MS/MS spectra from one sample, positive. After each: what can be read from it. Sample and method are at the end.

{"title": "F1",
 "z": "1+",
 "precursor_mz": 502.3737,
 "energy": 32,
 "peakList": [[71.085,22,"C5H11+"],[85.101,12,"C6H13+"],[89.060,46],[121.065,24,"C8H9O+"],[133.086,27],[165.091,15,"C10H13O2+"],[291.232,15],[359.206,31,"C18H31O7+"],[485.346,100,"C27H49O7+"],[502.373,40,"C27H52NO7+ precursor"]]}
Tentatively CCCCCCCCCc1ccc(OCCOCCOCCOCCOCCOCCO)cc1 or a related isomer (C27H48O7, [M+NH4]+). Estimated probability 0.51. Retention time: 4.9 min.
Possible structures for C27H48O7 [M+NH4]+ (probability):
  CCCCCCC(C)(C)c1ccc(OCCOCCOCCOCCOCCOCCO)cc1: 0.21
  CCCCCCCCCc1ccc(OCCOCCOCCOCCOCCOCCO)cc1: 0.14
  not listed: 0.65

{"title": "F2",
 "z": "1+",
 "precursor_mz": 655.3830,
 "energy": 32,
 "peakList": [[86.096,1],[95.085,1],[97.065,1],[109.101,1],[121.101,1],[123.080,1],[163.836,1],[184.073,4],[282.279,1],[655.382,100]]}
Fragments with one fitting formula: 109.101 C8H13+, 95.085 C7H11+, 86.096 C5H12N+. Retention time: 4.7 min.

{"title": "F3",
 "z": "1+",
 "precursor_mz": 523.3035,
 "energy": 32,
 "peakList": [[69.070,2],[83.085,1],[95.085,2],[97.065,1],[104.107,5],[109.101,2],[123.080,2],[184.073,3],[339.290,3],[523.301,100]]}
Fragments with one fitting formula: 109.101 C8H13+, 104.107 C5H14NO+, 95.085 C7H11+, 83.085 C6H11+, 69.070 C5H9+. Often a marker: 104.107 (choline); isomers are possible. Retention time: 4.9 min.

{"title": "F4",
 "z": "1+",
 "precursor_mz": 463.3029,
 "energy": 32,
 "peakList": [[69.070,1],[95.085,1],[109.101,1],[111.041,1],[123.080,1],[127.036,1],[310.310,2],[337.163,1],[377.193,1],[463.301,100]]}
Fragments with one fitting formula: 109.101 C8H13+, 95.085 C7H11+, 69.070 C5H9+. Retention time: 4.9 min.

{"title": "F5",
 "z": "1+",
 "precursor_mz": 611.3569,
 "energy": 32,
 "peakList": [[67.925,3],[81.070,1,"C6H9+"],[95.085,2,"C7H11+"],[109.101,2,"C8H13+"],[123.080,2],[313.275,2,"C19H37O3+"],[337.274,2,"C21H37O3+"],[575.505,2],[576.508,1],[611.356,100,"C31H56KO9+ precursor"]]}
Best ion formula, uncertain: C31H56KO9+. Another ion of the same compound would help confirm this. Estimated probability 0.84. Retention time: 4.8 min.

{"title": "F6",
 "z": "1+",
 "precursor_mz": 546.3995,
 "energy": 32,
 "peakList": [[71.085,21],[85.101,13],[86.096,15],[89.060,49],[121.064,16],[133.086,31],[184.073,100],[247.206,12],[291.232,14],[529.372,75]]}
Neutral losses: NH3 to 529.372. Fragments with one fitting formula: 89.060 C4H9O2+, 86.096 C5H12N+, 85.101 C6H13+, 71.085 C5H11+. Often a marker: 89.060 (polyethylene glycol unit); isomers are possible. Retention time: 4.8 min.

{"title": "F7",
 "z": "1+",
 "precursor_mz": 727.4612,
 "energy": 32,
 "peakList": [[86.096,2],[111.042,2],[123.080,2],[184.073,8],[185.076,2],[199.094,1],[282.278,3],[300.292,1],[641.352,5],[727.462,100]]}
Fragments with one fitting formula: 86.096 C5H12N+. Retention time: 4.7 min.

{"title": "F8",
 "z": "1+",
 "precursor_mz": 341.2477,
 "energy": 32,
 "peakList": [[69.070,22,"C5H9+"],[81.070,22,"C6H9+"],[83.085,17,"C6H11+"],[95.085,29,"C7H11+"],[97.065,20,"C6H9O+"],[109.101,26,"C8H13+"],[123.080,16],[299.258,45],[309.220,16,"C22H29O+"],[341.247,100,"C23H33O2+ precursor"]]}
Best ion formula, uncertain: C23H33O2+. Estimated probability 0.61. The spectrum may be mixed. Retention time: 4.9 min.

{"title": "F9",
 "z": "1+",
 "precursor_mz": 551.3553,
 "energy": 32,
 "peakList": [[95.086,1,"C7H11+"],[97.065,1,"C6H9O+"],[111.041,1,"C4H8NaO2+"],[123.081,1],[127.036,1,"C4H8NaO3+"],[137.832,1],[199.093,1,"C8H16NaO4+"],[212.892,1],[465.245,2,"C23H38NaO8+"],[551.354,100,"C29H52NaO8+ precursor"]]}
Tentatively CCCCCCCCCc1ccc(OCCOCCOCCOCCOCCOCCOCCO)cc1 or a related isomer (C29H52O8, [M+Na]+). Another ion of the same compound would help confirm this. Estimated probability 0.51. Retention time: 4.8 min.

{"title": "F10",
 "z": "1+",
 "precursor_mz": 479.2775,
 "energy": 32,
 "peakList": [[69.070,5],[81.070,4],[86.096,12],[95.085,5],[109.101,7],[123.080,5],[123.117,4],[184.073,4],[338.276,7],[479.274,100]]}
Fragments with one fitting formula: 109.101 C8H13+, 95.085 C7H11+, 86.096 C5H12N+, 81.070 C6H9+, 69.070 C5H9+. Retention time: 5.0 min.

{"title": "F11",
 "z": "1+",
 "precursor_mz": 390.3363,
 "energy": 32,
 "peakList": [[67.054,9,"C5H7+"],[79.054,8,"C6H7+"],[81.070,8,"C6H9+"],[91.054,11,"C7H7+"],[93.070,7,"C7H9+"],[95.085,7,"C7H11+"],[99.044,18,"C5H7O2+"],[119.085,8,"C9H11+"],[331.263,8,"C22H35O2+"],[390.336,100,"C25H44NO2+ precursor"]]}
Probably FA 20:4 ester of choline, C25H44NO2, as [M]+. Estimated probability 0.72. Retention time: 4.5 min.

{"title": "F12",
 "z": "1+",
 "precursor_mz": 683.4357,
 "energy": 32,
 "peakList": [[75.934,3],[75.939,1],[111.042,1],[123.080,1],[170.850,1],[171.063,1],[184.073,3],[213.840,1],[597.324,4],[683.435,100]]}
No confident match or formula. Retention time: 4.7 min.

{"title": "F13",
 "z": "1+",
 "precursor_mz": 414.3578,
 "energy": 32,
 "peakList": [[69.070,28,"C5H9+"],[71.085,31,"C5H11+"],[95.085,41,"C7H11+"],[109.101,100,"C8H13+"],[121.065,25,"C8H9O+"],[123.117,35],[151.148,38,"C11H19+"],[271.154,74],[379.320,49,"C24H43O3+"],[397.338,92]]}
Likely formula C24H44O4 ([M+NH4]+, ion C24H48NO4+). Estimated probability 0.87. Retention time: 4.9 min.

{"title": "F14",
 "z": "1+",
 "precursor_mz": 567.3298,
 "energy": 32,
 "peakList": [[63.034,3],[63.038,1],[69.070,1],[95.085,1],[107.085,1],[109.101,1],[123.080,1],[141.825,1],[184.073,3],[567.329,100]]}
Fragments with one fitting formula: 109.101 C8H13+, 107.085 C8H11+, 95.085 C7H11+, 69.070 C5H9+. Retention time: 4.8 min.

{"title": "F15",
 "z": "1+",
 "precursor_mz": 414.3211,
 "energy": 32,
 "peakList": [[57.070,18,"C4H9+"],[71.085,27,"C5H11+"],[85.101,15,"C6H13+"],[89.060,29],[109.101,28,"C8H13+"],[121.065,32,"C8H9O+"],[133.086,13],[165.091,20,"C10H13O2+"],[271.154,100,"C14H23O5+"],[397.287,53]]}
Best ion formula, uncertain: C23H44NO5+. The call may need more than this one scan. Estimated probability 0.78. Retention time: 5.0 min.

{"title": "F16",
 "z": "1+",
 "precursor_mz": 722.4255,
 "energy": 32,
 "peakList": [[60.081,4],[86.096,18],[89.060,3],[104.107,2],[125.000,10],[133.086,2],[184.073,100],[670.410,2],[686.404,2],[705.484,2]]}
Fragments with one fitting formula: 86.096 C5H12N+. Candidate ion formulas, none certain: C35H65NO12P+ (90% of fragment height). Retention time: 4.9 min.

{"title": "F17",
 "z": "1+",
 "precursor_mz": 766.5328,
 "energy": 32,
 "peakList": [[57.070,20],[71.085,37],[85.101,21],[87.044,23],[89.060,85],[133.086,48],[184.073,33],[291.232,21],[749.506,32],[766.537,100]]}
Neutral losses: NH3 to 749.506. Fragments with one fitting formula: 89.060 C4H9O2+, 87.044 C4H7O2+, 85.101 C6H13+, 71.085 C5H11+, 57.070 C4H9+. Often a marker: 89.060 (polyethylene glycol unit); isomers are possible. Retention time: 4.6 min.

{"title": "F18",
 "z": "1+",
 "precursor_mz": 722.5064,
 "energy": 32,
 "peakList": [[57.070,13,"C4H9+"],[71.085,29,"C5H11+"],[85.101,15,"C6H13+"],[87.044,15,"C4H7O2+"],[89.060,70,"C4H9O2+"],[133.086,39,"C6H13O3+"],[247.205,15,"C17H27O+"],[291.232,21,"C19H31O2+"],[705.479,35,"C37H69O12+"],[722.506,100,"C37H72NO12+ precursor"]]}
Tentatively CCCCCCCCCc1ccc(OCCOCCOCCOCCOCCOCCOCCOCCOCCOCCOCCO)cc1 or a related isomer (C37H68O12, [M+NH4]+). Likely class: Phenol ethers. Estimated probability 0.52. Retention time: 4.7 min.
Possible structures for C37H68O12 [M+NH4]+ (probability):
  CCCCCCCCCc1ccc(OCCOCCOCCOCCOCCOCCOCCOCCOCCOCCOCCO)cc1: 0.37
  CCCCCCC(C)(C)c1ccc(OCCOCCOCCOCCOCCOCCOCCOCCOCCOCCOCCO)cc1: 0.11
  CCC(C)CCC(CC)c1ccc(OCCOCCOCCOCCOCCOCCOCCOCCOCCOCCOCCO)cc1: 0.06
  not listed: 0.46

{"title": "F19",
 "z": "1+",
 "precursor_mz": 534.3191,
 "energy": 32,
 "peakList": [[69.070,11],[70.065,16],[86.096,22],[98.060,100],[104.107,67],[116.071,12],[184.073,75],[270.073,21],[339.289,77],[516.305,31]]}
Candidate ion formulas, none certain: C26H49NO8P+ (100% of fragment height); C28H44N3O7+ (96% of fragment height). Top candidate: [M+H]+ of C26H48NO8P. Under C26H49NO8P+: fragment formulas: 516.305 C26H47NO7P+, 339.289 C21H39O3+, 270.073 C8H17NO7P+, 184.073 C5H15NO4P+, 116.071 C5H10NO2+, 104.107 C5H14NO+, 98.060 C5H8NO+, 86.096 C5H12N+, 70.065 C4H8N+, 69.070 C5H9+. Retention time: 5.1 min.

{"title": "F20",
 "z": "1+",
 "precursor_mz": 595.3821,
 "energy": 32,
 "peakList": [[111.042,1,"C4H8NaO2+"],[123.080,1],[127.037,1,"C4H8NaO3+"],[148.838,1],[155.068,1,"C6H12NaO3+"],[171.062,1,"C6H12NaO4+"],[184.073,1,"C9H12O4+•"],[243.121,1],[509.270,3,"C25H42NaO9+"],[595.381,100,"C31H56NaO9+ precursor"]]}
Tentatively CCCCCCCCCc1ccc(OCCOCCOCCOCCOCCOCCOCCOCCO)cc1 or a related isomer (C31H56O9, [M+Na]+). Another ion of the same compound would help confirm this. Estimated probability 0.52. Retention time: 4.8 min.

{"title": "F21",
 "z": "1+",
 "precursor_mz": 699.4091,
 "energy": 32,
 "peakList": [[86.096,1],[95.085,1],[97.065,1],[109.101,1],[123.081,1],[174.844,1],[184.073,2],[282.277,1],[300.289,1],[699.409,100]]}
Fragments with one fitting formula: 109.101 C8H13+, 95.085 C7H11+, 86.096 C5H12N+. Retention time: 4.7 min.

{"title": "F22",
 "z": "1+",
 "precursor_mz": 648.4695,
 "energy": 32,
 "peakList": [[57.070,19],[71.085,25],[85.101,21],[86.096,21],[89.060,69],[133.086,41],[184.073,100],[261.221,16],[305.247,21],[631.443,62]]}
Neutral losses: NH3 to 631.443. Fragments with one fitting formula: 89.060 C4H9O2+, 86.096 C5H12N+, 85.101 C6H13+, 71.085 C5H11+, 57.070 C4H9+. Often a marker: 89.060 (polyethylene glycol unit); isomers are possible. Retention time: 5.1 min.

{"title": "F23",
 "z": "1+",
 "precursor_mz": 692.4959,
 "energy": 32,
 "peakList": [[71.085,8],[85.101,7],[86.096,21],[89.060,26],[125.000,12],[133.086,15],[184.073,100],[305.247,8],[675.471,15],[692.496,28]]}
Neutral losses: NH3 to 675.471. Fragments with one fitting formula: 89.060 C4H9O2+, 86.096 C5H12N+, 85.101 C6H13+, 71.085 C5H11+. Often a marker: 89.060 (polyethylene glycol unit); isomers are possible. Retention time: 5.1 min.

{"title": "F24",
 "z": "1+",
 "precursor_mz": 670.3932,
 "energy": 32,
 "peakList": [[60.081,4,"C3H10N+"],[86.096,18,"C5H12N+"],[95.085,1],[104.107,2],[123.080,2],[125.000,10,"C2H6O4P+"],[184.073,100,"C5H15NO4P+"],[185.076,1],[580.360,10,"C28H55NO9P+"],[670.393,38,"C31H61NO12P+ precursor"]]}
Best ion formula, uncertain: C31H61NO12P+. Another ion of the same compound would help confirm this. Estimated probability 0.77. Retention time: 5.0 min.

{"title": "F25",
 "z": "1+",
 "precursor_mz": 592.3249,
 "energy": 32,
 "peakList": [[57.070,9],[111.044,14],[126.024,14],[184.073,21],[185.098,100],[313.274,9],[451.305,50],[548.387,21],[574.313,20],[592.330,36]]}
Best ion formula, uncertain: C28H51NO10P+. Retention time: 5.0 min.

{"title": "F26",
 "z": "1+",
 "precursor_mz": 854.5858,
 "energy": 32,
 "peakList": [[71.085,21,"C5H11+"],[85.101,13,"C6H13+"],[87.044,17,"C4H7O2+"],[89.060,56,"C4H9O2+"],[133.086,28,"C6H13O3+"],[184.073,14,"C9H12O4+•"],[247.205,13,"C17H27O+"],[291.231,13,"C19H31O2+"],[837.558,22,"C43H81O15+"],[854.586,100,"C43H84NO15+ precursor"]]}
Tentatively CCCCCCCCCc1ccc(OCCOCCOCCOCCOCCOCCOCCOCCOCCOCCOCCOCCOCCOCCO)cc1 or a related isomer (C43H80O15, [M+NH4]+). Estimated probability 0.52. Retention time: 4.6 min.
Possible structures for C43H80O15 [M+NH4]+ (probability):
  CCCCCCCCCc1ccc(OCCOCCOCCOCCOCCOCCOCCOCCOCCOCCOCCOCCOCCOCCO)cc1: 0.33
  CCC(C)CCC(CC)c1ccc(OCCOCCOCCOCCOCCOCCOCCOCCOCCOCCOCCOCCOCCOCCO)cc1: 0.06
  CCCCCCC(C)(C)c1ccc(OCCOCCOCCOCCOCCOCCOCCOCCOCCOCCOCCOCCOCCOCCO)cc1: 0.04
  not listed: 0.57

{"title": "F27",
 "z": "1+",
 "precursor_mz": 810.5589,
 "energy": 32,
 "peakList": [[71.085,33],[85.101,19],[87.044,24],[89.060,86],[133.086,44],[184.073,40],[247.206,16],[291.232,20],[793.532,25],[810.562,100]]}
Neutral losses: NH3 to 793.532. Fragments with one fitting formula: 89.060 C4H9O2+, 87.044 C4H7O2+, 85.101 C6H13+, 71.085 C5H11+. Often a marker: 89.060 (polyethylene glycol unit); isomers are possible. Retention time: 4.6 min.

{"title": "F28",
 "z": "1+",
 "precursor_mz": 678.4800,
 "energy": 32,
 "peakList": [[57.070,13,"C4H9+"],[71.085,27,"C5H11+"],[85.101,15,"C6H13+"],[87.044,14,"C4H7O2+"],[89.060,66,"C4H9O2+"],[133.086,37,"C6H13O3+"],[247.205,16,"C17H27O+"],[291.232,19,"C19H31O2+"],[661.453,44,"C35H65O11+"],[678.480,100,"C35H68NO11+ precursor"]]}
Tentatively CC(C)CCCCCCc1ccc(OCCOCCOCCOCCOCCOCCOCCOCCOCCOCCO)cc1 or a related isomer (C35H64O11, [M+NH4]+). Likely class: Phenol ethers. Estimated probability 0.52. Retention time: 4.7 min.
Possible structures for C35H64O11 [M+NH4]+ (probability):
  CCCCCCCCCc1ccc(OCCOCCOCCOCCOCCOCCOCCOCCOCCOCCO)cc1: 0.29
  CCCCCCC(C)(C)c1ccc(OCCOCCOCCOCCOCCOCCOCCOCCOCCOCCO)cc1: 0.14
  CC(C)C(C)CC(C)(C)c1ccc(OCCOCCOCCOCCOCCOCCOCCOCCOCCOCCO)cc1: 0.06
  CC(C)CCCCCCc1ccc(OCCOCCOCCOCCOCCOCCOCCOCCOCCOCCO)cc1: 0.03
  not listed: 0.48

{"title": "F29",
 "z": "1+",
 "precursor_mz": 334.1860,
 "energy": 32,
 "peakList": [[69.070,37,"C5H9+"],[81.070,32,"C6H9+"],[95.085,60,"C7H11+"],[97.065,95,"C6H9O+"],[101.060,50,"C5H9O2+"],[109.101,100,"C8H13+"],[110.104,34],[113.059,53,"C6H9O2+"],[115.075,31,"C6H11O2+"],[334.184,64,"C15H28NO7+ precursor"]]}
Likely formula C15H24O7 ([M+NH4]+, ion C15H28NO7+). Estimated probability 0.87. Retention time: 5.0 min.

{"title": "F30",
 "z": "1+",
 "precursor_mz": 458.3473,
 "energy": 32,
 "peakList": [[57.070,11,"C4H9+"],[71.085,24,"C5H11+"],[85.101,14,"C6H13+"],[89.059,37],[121.064,31,"C8H9O+"],[133.085,25],[165.090,20,"C10H13O2+"],[315.179,56,"C16H27O6+"],[441.319,100,"C25H45O6+"],[458.346,19,"C25H48NO6+ precursor"]]}
Tentatively CCCCCCC(C)(C)c1ccc(OCCOCCOCCOCCOCCO)cc1 or a related isomer (C25H44O6, [M+NH4]+). Likely class: Benzene and substituted derivatives. Estimated probability 0.52. Retention time: 5.0 min.
Possible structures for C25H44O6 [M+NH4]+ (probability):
  CCCCCCC(C)(C)c1ccc(OCCOCCOCCOCCOCCO)cc1: 0.40
  CCCCCCCCCc1ccc(OCCOCCOCCOCCOCCO)cc1: 0.12
  CCC(C)CCC(CC)c1ccc(OCCOCCOCCOCCOCCO)cc1: 0.03
  not listed: 0.45

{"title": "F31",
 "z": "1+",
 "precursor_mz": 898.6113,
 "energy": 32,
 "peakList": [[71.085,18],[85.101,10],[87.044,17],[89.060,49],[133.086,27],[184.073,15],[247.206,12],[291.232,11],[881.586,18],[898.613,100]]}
Neutral losses: NH3 to 881.586. Fragments with one fitting formula: 89.060 C4H9O2+, 87.044 C4H7O2+, 85.101 C6H13+, 71.085 C5H11+. Often a marker: 89.060 (polyethylene glycol unit); isomers are possible. Retention time: 4.6 min.

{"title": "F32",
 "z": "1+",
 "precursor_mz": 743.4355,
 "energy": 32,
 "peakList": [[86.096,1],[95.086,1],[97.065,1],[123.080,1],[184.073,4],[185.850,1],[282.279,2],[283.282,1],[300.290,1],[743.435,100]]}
Fragments with one fitting formula: 95.086 C7H11+, 86.096 C5H12N+. Retention time: 4.7 min.

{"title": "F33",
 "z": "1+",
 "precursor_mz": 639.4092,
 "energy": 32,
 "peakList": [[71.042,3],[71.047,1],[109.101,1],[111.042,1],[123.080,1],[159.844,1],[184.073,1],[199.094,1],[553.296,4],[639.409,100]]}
Fragments with one fitting formula: 109.101 C8H13+. Retention time: 4.8 min.

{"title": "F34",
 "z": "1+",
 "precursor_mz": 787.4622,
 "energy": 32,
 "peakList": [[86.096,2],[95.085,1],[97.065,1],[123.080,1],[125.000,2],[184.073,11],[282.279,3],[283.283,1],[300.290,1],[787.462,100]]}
Fragments with one fitting formula: 95.085 C7H11+, 86.096 C5H12N+. Retention time: 4.6 min.

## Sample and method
Sample origin: Mus musculus
Instrument: Thermo Q Exactive HF hybrid Orbitrap
Medium: standard chow diet
Material: liver
Dataset: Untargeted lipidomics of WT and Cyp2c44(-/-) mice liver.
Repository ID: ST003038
